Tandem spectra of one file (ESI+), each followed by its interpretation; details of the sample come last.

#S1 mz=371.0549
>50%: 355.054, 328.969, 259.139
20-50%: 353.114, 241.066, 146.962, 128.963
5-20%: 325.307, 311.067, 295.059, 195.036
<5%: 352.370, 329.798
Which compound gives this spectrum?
Likely metal adduct ion. This scan alone may not settle the call. Confidence 0.75. tR 1931 s.

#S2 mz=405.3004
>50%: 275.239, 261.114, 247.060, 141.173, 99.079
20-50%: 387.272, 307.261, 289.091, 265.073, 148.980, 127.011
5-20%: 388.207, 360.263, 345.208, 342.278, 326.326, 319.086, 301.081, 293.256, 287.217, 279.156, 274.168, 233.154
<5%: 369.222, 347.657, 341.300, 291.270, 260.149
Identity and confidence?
Ion formula probably C25H41O4+. This scan alone may not settle the call. Some main peaks are unassigned, so the spectrum may be mixed. tR 1940 s.

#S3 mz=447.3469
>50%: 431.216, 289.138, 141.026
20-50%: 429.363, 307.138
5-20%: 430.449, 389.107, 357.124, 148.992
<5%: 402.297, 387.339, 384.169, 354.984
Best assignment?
Ion formula probably C28H47O4+. This scan alone may not settle the call. Some main peaks are unassigned, so the spectrum may be mixed. tR 1962 s.

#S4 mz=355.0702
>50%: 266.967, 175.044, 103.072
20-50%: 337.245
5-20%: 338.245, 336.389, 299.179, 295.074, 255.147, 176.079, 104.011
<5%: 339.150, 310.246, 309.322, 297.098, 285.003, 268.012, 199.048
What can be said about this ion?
Likely siloxane background ion. This scan alone may not settle the call. Confidence 0.93. tR 1973 s.

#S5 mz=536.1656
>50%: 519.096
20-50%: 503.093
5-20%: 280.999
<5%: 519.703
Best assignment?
Likely siloxane background ion. This scan alone may not settle the call. Confidence 0.93. tR 1974 s.

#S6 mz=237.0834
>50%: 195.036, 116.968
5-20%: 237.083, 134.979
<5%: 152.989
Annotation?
Probably not a sample metabolite as such: calcium adduct ion, CaC8H21O3S+. Confidence 0.93. tR 1975 s.

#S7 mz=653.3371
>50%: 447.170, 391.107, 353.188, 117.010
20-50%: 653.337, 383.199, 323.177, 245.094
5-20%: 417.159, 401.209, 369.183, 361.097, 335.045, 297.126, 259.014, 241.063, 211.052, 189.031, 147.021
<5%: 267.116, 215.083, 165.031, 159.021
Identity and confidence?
Ion formula probably C34H55O8P2+. Confidence 0.57. tR 1985 s.
Fragment ions: 147.021 = C5H8O3P+; 159.021 = C6H8O3P+; 165.031 = C5H10O4P+; 189.031 = C7H10O4P+; 211.052 = C10H12O3P+; 215.083 = C10H16O3P+; 241.063 = C11H14O4P+; 245.094 = C11H18O4P+; 259.014 = C6H13O7P2+; 267.116 = C14H20O3P+; 297.126 = C15H22O4P+; 323.177 = C18H28O3P+; 335.045 = C12H17O7P2+; 353.188 = C19H30O4P+; 361.097 = C15H23O6P2+; 369.183 = C19H30O5P+; 383.199 = C20H32O5P+; 391.107 = C16H25O7P2+; 417.159 = C19H31O6P2+; 447.170 = C20H33O7P2+; 653.337 = C34H55O8P2+ (precursor)

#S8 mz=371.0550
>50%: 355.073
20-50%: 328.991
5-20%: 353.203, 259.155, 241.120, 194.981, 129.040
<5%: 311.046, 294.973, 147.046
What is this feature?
Likely metal adduct ion. This scan alone may not settle the call. Confidence 0.73. tR 1991 s.

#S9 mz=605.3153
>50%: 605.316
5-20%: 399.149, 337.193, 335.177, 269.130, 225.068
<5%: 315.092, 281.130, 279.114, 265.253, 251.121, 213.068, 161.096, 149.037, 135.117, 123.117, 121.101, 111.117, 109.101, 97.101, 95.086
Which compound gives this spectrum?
Tentatively Bis (2,4-di-tert-butylphenyl) pentaerythritol diphosphite, CC(C)(C)c1ccc(OP2OCC3(CO2)COP(Oc2ccc(C(C)(C)C)cc2C(C)(C)C)OC3)c(C(C)(C)C)c1 (C33H50O6P2, [M+H]+). Likely class: Benzene and substituted derivatives. Confidence 0.53. tR 2008 s.
Ranked candidates for C33H50O6P2 [M+H]+: 0.53 Bis (2,4-di-tert-butylphenyl) pentaerythritol diphosphite, CC(C)(C)c1ccc(OP2OCC3(CO2)COP(Oc2ccc(C(C)(C)C)cc2C(C)(C)C)OC3)c(C(C)(C)C)c1; 0.04 CC(C)Cc1ccc(OP2OCC3(CO2)COP(Oc2ccc(C(C)(C)C)cc2C(C)(C)C)OC3)c(C(C)(C)C)c1; 0.43 other
Fragment ions: 95.086 = C7H11+; 97.101 = C7H13+; 109.101 = C8H13+; 111.117 = C8H15+; 121.101 = C9H13+; 123.117 = C9H15+; 135.117 = C10H15+; 161.096 = C11H13O+; 225.068 = C11H14O3P+; 265.253 = C18H33O+; 269.130 = C14H22O3P+; 279.114 = C15H20O3P+; 281.130 = C15H22O3P+; 315.092 = C14H21O4P2+; 335.177 = C19H28O3P+; 337.193 = C19H30O3P+; 399.149 = C19H29O5P2+; 605.316 = C33H51O6P2+ (precursor)

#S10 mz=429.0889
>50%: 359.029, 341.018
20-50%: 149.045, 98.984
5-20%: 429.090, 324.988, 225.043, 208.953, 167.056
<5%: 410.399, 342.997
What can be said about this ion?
Likely siloxane background ion. Confidence 0.95. tR 2012 s.

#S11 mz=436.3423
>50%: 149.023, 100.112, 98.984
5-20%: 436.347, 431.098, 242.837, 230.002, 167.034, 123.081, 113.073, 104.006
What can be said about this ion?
Low-mass fragments fit 123.081 C8H11O+, 100.112 C6H14N+. No confident formula. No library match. tR 2017 s.

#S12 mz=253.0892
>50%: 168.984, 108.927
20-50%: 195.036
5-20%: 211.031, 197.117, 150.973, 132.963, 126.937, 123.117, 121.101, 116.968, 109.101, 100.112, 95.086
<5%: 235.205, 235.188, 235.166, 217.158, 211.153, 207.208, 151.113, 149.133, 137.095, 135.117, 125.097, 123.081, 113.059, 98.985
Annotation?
Low-mass fragments fit 123.117 C9H15+, 121.101 C9H13+, 109.101 C8H13+, 95.086 C7H11+. No confident formula. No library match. tR 2019 s.

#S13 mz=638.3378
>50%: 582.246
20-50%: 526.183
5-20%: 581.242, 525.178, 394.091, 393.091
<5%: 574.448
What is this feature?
Ion formula probably C33H54NO7P2+. Another ion of the same compound would help confirm this. Some main peaks are unassigned, so the spectrum may be mixed. tR 2027 s.

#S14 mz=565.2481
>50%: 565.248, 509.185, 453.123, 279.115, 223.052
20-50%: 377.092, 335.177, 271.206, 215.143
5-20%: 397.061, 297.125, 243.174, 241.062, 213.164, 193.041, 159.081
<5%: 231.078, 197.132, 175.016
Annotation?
Ion formula probably C29H43O7P2+. Confidence 0.58. tR 2032 s.
Fragment ions: 159.081 = C11H11O+; 213.164 = C16H21+; 215.143 = C15H19O+; 223.052 = C11H12O3P+; 241.062 = C11H14O4P+; 243.174 = C17H23O+; 271.206 = C19H27O+; 279.115 = C15H20O3P+; 297.125 = C15H22O4P+; 335.177 = C19H28O3P+; 377.092 = C15H23O7P2+; 397.061 = C17H19O7P2+; 453.123 = C21H27O7P2+; 509.185 = C25H35O7P2+ (loss of C4H8); 565.248 = C29H43O7P2+ (precursor)

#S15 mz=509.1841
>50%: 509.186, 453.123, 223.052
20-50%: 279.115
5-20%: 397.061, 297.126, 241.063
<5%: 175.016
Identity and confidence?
Likely metal adduct ion. Confidence 0.66. tR 2055 s.

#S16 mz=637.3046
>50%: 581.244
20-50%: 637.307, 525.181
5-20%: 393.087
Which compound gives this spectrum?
Losses from the precursor: C4H8 to 581.244. Tentative formulas, best first: C29H49O15+, score 0.53. The first would be C29H48O15 as [M+H]+. If C29H49O15+: main product ions: 581.244 C25H41O15+, 525.181 C21H33O15+, 393.087 C11H21O15+. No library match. tR 2056 s.

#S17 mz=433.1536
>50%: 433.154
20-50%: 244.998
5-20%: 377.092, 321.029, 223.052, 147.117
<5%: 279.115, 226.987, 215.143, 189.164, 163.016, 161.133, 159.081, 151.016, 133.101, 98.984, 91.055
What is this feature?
Losses from the precursor: C4H8 to 377.092. Low-mass fragments fit 161.133 C12H17+, 147.117 C11H15+. Tentative formulas, best first: C19H31O7P2+, score 0.27. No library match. tR 2057 s.

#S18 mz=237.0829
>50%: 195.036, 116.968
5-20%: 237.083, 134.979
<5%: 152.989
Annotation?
Probably not a sample metabolite as such: calcium adduct ion, CaC8H21O3S+. Confidence 0.93. tR 2071 s.

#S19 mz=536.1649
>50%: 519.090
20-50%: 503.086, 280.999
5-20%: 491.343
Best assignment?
Likely siloxane background ion. This scan alone may not settle the call. Confidence 0.93. tR 2078 s.

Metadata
Organism or sample type: Mus musculus
Acquired on: LTQ Orbitrap Velos Pro
Preparation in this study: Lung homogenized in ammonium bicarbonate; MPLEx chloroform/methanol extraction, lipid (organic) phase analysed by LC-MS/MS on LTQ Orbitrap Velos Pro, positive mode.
Time: 7 days
Method: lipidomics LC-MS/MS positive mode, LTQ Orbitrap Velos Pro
Material: lung
Treatment: mock inoculation (PBS)
Data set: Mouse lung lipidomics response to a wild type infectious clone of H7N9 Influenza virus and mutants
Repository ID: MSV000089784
